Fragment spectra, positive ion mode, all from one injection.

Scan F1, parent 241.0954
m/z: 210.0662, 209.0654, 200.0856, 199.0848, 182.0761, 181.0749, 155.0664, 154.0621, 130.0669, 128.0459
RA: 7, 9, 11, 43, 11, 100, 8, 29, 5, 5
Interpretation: Mass differences fit C2H2O to 199.0848, C2H4O2 to 181.0749. RT 4.4 min.

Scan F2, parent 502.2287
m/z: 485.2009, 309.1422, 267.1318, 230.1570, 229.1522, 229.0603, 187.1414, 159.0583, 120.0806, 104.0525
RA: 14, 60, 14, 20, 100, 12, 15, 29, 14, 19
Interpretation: Fragments with one fitting formula: 120.0806 C8H10N+. RT 4.3 min.

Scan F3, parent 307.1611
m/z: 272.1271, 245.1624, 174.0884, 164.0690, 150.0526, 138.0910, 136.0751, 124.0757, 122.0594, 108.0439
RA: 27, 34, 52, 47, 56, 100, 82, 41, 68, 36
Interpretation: Tentative formulas, best first: C11H23N4O6+ (77% of fragment height). RT 4.9 min.

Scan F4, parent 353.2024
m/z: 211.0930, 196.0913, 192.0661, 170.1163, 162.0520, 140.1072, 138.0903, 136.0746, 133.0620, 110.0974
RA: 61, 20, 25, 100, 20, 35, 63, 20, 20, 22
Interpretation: Fragments with one fitting formula: 110.0974 C7H12N+. RT 4.6 min.

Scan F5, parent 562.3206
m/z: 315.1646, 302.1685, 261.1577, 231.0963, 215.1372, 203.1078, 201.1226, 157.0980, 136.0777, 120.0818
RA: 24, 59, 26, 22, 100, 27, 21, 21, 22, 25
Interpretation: Fragments with one fitting formula: 120.0818 C8H10N+. Possible markers: 120.0818 (phenylalanine immonium). RT 4.1 min.

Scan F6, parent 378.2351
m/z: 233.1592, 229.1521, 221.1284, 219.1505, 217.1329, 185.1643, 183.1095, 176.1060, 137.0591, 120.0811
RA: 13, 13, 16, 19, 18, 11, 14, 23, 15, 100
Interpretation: Fragments with one fitting formula: 120.0811 C8H10N+. Possible markers: 120.0811 (phenylalanine immonium). RT 4.1 min.

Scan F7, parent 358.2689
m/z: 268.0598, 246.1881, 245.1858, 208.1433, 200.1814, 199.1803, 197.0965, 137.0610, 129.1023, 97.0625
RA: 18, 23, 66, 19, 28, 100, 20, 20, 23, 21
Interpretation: Unassigned. RT 4.1 min.

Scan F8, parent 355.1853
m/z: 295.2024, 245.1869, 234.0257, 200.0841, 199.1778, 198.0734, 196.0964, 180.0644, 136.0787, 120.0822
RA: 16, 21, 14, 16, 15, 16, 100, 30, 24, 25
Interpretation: Fragments with one fitting formula: 120.0822 C8H10N+. Possible markers: 120.0822 (phenylalanine immonium). RT 4.2 min.

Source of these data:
Sample origin: Homo sapiens
MS platform: maXis
Study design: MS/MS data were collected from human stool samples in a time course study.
Method: maXis instrument, MS/MS
Material: stool
Data set: Human Stool Study from Human Stool
Keywords: Human, Time Course, Stool
